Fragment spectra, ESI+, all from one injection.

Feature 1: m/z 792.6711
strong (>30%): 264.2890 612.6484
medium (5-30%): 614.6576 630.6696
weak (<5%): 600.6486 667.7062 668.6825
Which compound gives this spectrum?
Ion formula C48H90NO7+; adduct and structure open. A better scan would help confirm this. RT 23.5 min.

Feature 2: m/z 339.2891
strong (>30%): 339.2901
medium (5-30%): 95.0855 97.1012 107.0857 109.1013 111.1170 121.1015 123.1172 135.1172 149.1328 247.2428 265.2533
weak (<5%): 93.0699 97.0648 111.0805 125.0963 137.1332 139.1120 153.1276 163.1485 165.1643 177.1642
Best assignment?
C21H39O3+; most likely C21H40O4 as [M+H-H2O]+. No structure assigned. Confidence 0.84. RT 23.5 min.
Peak formulas, by exact mass: 339.2901 = C21H39O3+ (precursor); 265.2533 = C18H33O+ (C3H6O2 lost); 247.2428 = C18H31+ (C3H8O3 lost); 177.1642 = C13H21+ (C8H18O3 lost); 165.1643 = C12H21+ (C9H18O3 lost); 163.1485 = C12H19+ (C9H20O3 lost); 153.1276 = C10H17O+ (C11H22O2 lost); 149.1328 = C11H17+ (C10H22O3 lost); 139.1120 = C9H15O+; 137.1332 = C10H17+; 135.1172 = C10H15+; 125.0963 = C8H13O+; 123.1172 = C9H15+; 121.1015 = C9H13+; 111.1170 = C8H15+; 111.0805 = C7H11O+; 109.1013 = C8H13+; 107.0857 = C8H11+; 97.1012 = C7H13+; 97.0648 = C6H9O+; 95.0855 = C7H11+; 93.0699 = C7H9+

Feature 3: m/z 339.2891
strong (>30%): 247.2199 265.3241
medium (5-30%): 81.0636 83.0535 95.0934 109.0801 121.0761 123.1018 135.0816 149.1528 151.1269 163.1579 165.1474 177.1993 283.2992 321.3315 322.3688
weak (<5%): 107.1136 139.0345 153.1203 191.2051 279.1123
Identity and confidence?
Ion formula C21H39O3+; adduct and structure open. A better scan would help confirm this. RT 23.5 min.

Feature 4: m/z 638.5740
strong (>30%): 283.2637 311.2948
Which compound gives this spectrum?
Best ion formula, uncertain: C39H76NO5+. RT 23.5 min.
Peak formulas, by exact mass: 311.2948 = C20H39O2+; 283.2637 = C18H35O2+

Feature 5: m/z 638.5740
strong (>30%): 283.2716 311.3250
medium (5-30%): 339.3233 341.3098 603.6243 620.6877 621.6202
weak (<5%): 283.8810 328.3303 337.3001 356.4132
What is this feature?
Ion formula C39H76NO5+; adduct and structure open. A better scan would help confirm this. Some main peaks are unassigned, so the spectrum may be mixed. RT 23.5 min.

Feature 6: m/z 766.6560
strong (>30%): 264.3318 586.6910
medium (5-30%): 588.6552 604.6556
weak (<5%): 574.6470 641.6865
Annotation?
Ion formula C46H88NO7+; adduct and structure open. A better scan would help confirm this. Some main peaks are unassigned, so the spectrum may be mixed. RT 23.5 min.

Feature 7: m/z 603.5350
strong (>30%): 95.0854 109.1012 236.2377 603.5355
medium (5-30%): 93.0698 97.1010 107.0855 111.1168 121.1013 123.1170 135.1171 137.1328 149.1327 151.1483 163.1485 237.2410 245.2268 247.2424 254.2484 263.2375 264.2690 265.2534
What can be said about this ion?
C39H71O4+; most likely C39H72O5 as [M+H-H2O]+. No structure assigned. Likely class: Glycerolipids. Confidence 0.87. RT 23.6 min.
Peak formulas, by exact mass: 603.5355 = C39H71O4+ (precursor); 265.2534 = C18H33O+; 263.2375 = C18H31O+; 247.2424 = C18H31+; 245.2268 = C18H29+; 163.1485 = C12H19+; 151.1483 = C11H19+; 149.1327 = C11H17+; 137.1328 = C10H17+; 135.1171 = C10H15+; 123.1170 = C9H15+; 121.1013 = C9H13+; 111.1168 = C8H15+; 109.1012 = C8H13+; 107.0855 = C8H11+; 97.1010 = C7H13+; 95.0854 = C7H11+; 93.0698 = C7H9+

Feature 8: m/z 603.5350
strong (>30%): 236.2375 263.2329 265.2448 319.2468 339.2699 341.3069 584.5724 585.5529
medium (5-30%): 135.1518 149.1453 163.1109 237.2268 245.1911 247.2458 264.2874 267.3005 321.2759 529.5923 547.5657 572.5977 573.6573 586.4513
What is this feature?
Best ion formula, uncertain: C39H71O4+. RT 23.6 min.

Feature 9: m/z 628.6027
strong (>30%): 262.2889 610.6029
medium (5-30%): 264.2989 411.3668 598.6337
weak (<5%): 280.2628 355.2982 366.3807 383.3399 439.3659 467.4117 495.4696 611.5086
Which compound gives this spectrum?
Ion formula C42H78NO2+; adduct and structure open. A better scan would help confirm this. Some main peaks are unassigned, so the spectrum may be mixed. RT 23.6 min.

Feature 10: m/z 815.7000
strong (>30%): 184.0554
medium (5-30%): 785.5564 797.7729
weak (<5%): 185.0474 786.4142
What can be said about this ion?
Ion formula C47H96N2O6P+; adduct and structure open. A better scan would help confirm this. Some main peaks are unassigned, so the spectrum may be mixed. RT 23.7 min.

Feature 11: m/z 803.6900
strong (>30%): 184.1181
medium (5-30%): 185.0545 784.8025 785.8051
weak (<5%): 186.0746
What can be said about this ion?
Best ion formula, uncertain: C46H94N2O6P+. What was isolated is the M+2 isotope of that ion. RT 23.9 min.

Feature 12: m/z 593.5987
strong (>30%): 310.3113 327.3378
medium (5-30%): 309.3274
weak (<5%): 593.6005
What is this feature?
Likely CCCCCCCCCCCCCCCCCC(=O)NCCNC(=O)CCCCCCCCCCCCCCCCC or a close isomer (C38H76N2O2, [M+H]+). Likely class: Fatty Acyls. Confidence 0.75. RT 23.9 min.
Ranked candidates for C38H76N2O2 [M+H]+: CCCCCCCCCCCCCCCCCC(=O)NCCNC(=O)CCCCCCCCCCCCCCCCC, p=75%; something else, p=25%
Peak formulas, by exact mass: 593.6005 = C38H77N2O2+ (precursor); 327.3378 = C20H43N2O+; 310.3113 = C20H40NO+; 309.3274 = C20H41N2+

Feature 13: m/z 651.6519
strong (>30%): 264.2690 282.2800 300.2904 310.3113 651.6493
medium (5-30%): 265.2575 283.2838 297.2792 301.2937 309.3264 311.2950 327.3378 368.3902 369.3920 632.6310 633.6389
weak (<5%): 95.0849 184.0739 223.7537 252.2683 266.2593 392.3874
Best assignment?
Likely inorganic or metal-containing ion. A better scan would help confirm this. Confidence 0.78. RT 23.9 min.

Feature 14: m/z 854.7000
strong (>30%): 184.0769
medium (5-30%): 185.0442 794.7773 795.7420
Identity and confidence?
Best ion formula, uncertain: C50H97NO7P+. A better scan would help confirm this. Confidence 0.69. RT 24.0 min.
Peak formulas, by exact mass: 184.0769 = C12H10NO+

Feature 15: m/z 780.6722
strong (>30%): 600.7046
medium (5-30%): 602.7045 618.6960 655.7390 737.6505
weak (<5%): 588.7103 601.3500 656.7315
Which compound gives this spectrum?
Ion formula C47H90NO7+; adduct and structure open. A better scan would help confirm this. Some main peaks are unassigned, so the spectrum may be mixed. RT 24.0 min.

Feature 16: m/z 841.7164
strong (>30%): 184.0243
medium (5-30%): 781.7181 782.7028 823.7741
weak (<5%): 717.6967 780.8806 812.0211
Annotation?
Best ion formula, uncertain: C49H98N2O6P+. A better scan would help confirm this. RT 24.1 min.

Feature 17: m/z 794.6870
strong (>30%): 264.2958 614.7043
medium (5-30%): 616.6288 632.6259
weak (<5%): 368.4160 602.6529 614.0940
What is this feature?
Best ion formula, uncertain: C48H92NO7+. Some main peaks are unassigned, so the spectrum may be mixed. RT 24.4 min.

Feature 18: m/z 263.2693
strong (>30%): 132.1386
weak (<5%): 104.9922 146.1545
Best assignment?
Best ion formula, uncertain: C14H35N2O2+. Confidence 0.74. RT 24.5 min.
Peak formulas, by exact mass: 132.1386 = C7H18NO+ (C7H17NO lost)

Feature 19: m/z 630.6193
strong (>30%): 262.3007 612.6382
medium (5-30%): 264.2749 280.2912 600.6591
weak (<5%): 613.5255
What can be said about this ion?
Best ion formula, uncertain: C42H80NO2+. This ion alone may not settle the call. Some main peaks are unassigned, so the spectrum may be mixed. RT 24.6 min.

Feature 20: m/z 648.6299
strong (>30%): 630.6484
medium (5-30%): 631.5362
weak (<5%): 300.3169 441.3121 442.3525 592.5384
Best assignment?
Best ion formula, uncertain: C42H82NO3+. A better scan would help confirm this. RT 24.6 min.

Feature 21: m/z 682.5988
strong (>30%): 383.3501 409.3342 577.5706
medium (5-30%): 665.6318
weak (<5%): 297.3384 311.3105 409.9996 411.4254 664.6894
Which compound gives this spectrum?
Best ion formula, uncertain: C41H80NO6+. A better scan would help confirm this. RT 24.8 min.

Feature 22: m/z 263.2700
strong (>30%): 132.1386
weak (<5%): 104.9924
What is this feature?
Best ion formula, uncertain: C14H35N2O2+. Confidence 0.74. RT 24.8 min.
Peak formulas, by exact mass: 132.1386 = C7H18NO+ (C7H17NO lost)

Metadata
Acquired on: LTQ Velos ETD
Study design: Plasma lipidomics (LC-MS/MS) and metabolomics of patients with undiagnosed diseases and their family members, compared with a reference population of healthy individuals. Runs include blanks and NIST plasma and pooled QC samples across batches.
Method: LC-MS/MS lipidomics, positive mode
Run type: pooled QC
Data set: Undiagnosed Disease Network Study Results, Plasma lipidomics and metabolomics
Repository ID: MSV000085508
